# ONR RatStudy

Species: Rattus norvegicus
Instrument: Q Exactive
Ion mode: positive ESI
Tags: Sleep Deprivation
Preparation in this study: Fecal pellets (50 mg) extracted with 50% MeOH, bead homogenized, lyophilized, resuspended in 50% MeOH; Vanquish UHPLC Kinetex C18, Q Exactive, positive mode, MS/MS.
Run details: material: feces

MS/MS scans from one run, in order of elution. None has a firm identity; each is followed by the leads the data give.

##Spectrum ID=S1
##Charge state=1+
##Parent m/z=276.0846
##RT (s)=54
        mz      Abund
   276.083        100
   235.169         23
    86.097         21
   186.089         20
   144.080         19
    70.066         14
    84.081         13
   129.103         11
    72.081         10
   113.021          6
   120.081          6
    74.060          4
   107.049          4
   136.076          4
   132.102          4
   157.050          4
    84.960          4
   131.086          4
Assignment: Composition C12H15NNaO5+; not identified further. Class: Carboxylic acids and derivatives.
Peak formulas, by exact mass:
  70.066 = C4H8N+
  72.081 = C4H10N+
  74.060 = C3H8NO+
  84.081 = C5H10N+
  86.097 = C5H12N+
  107.049 = C7H7O+
  113.021 = C3H6NaO3+
  120.081 = C8H10N+
  131.086 = C10H11+
  136.076 = C8H10NO+
  144.080 = C10H10N+
  157.050 = C7H9O4+
  186.089 = C10H13NNaO+
  276.083 = C12H15NNaO5+ (precursor)

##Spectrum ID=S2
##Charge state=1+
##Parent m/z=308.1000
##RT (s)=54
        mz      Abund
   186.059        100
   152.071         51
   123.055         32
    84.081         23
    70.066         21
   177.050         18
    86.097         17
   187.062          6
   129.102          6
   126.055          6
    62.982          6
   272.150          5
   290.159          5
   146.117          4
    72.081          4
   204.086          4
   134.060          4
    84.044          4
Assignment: Fragments with one fitting formula: 86.097 C5H12N+, 84.081 C5H10N+, 70.066 C4H8N+. No formula scored well. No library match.

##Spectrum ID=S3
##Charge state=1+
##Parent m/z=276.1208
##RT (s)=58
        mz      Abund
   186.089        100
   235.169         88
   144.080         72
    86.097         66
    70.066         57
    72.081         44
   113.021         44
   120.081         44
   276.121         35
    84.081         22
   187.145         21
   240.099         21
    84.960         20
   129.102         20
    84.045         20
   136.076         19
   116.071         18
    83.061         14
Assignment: Ion C13H19NNaO4+, likely [M+Na]+ of C13H19NO4; structure open. Another ion of the same compound would help confirm this.
Peak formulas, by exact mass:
  70.066 = C4H8N+
  72.081 = C4H10N+
  84.045 = C4H6NO+
  84.081 = C5H10N+
  86.097 = C5H12N+
  113.021 = C3H6NaO3+
  116.071 = C5H10NO2+
  120.081 = C8H10N+
  136.076 = C8H10NO+
  144.080 = C10H10N+
  186.089 = C10H13NNaO+
  276.121 = C13H19NNaO4+ (precursor)

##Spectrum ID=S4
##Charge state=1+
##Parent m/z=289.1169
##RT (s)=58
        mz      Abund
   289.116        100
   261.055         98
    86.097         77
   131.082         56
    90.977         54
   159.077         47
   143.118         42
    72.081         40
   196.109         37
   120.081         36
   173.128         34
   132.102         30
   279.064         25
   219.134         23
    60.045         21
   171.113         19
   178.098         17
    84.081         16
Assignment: Best ion formula, uncertain: C13H18N2NaO4+. Another ion of the same compound would help confirm this.
Peak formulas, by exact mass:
  60.045 = C2H6NO+
  72.081 = C4H10N+
  84.081 = C5H10N+
  86.097 = C5H12N+
  120.081 = C8H10N+
  131.082 = C5H11N2O2+
  132.102 = C6H14NO2+
  143.118 = C7H15N2O+
  159.077 = C6H11N2O3+
  171.113 = C8H15N2O2+
  196.109 = C12H15NNa+
  289.116 = C13H18N2NaO4+ (precursor)

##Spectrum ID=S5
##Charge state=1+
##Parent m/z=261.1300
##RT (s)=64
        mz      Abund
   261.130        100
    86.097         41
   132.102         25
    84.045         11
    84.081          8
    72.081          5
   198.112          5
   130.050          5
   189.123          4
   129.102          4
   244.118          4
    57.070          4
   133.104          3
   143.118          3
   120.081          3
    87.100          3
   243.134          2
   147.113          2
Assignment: Fragments with one fitting formula: 57.070 C4H9+. No formula scored well. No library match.

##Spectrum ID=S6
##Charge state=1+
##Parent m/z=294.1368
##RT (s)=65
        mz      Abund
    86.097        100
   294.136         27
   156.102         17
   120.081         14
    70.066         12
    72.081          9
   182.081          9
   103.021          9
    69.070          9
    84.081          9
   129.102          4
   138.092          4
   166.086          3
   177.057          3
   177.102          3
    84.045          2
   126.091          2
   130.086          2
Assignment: Formula candidates: C12H24NO5S+, score 0.65. If right, neutral C12H23NO5S, [M+H]+. If C12H24NO5S+: main product ions: 182.081 C9H12NO3+, 156.102 C8H14NO2+, 120.081 C8H10N+, 103.021 C4H7OS+, 86.097 C5H12N+, 84.081 C5H10N+, 72.081 C4H10N+, 70.066 C4H8N+, 69.070 C5H9+. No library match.

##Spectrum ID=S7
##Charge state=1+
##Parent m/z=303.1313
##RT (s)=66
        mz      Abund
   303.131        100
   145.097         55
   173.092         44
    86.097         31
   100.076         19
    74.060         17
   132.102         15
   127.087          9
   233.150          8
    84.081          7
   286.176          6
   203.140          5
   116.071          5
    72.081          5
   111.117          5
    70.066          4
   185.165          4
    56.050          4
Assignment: Best ion formula, uncertain: C14H20N2NaO4+. Another ion of the same compound would help confirm this.
Peak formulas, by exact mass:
  56.050 = C3H6N+
  70.066 = C4H8N+
  72.081 = C4H10N+
  74.060 = C3H8NO+
  84.081 = C5H10N+
  86.097 = C5H12N+
  100.076 = C5H10NO+
  111.117 = C8H15+
  116.071 = C5H10NO2+
  127.087 = C6H11N2O+
  132.102 = C6H14NO2+
  145.097 = C6H13N2O2+
  173.092 = C7H13N2O3+
  303.131 = C14H20N2NaO4+ (precursor)

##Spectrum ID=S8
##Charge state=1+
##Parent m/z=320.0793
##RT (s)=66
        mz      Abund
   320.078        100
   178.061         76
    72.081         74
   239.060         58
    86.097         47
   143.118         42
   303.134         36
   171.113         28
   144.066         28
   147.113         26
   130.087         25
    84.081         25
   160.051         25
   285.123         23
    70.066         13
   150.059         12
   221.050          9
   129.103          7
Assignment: Fragments with one fitting formula: 144.066 C6H10NO3+, 86.097 C5H12N+, 84.081 C5H10N+, 72.081 C4H10N+, 70.066 C4H8N+. Formula candidates: C15H15ClN3O3+, score 0.10. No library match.
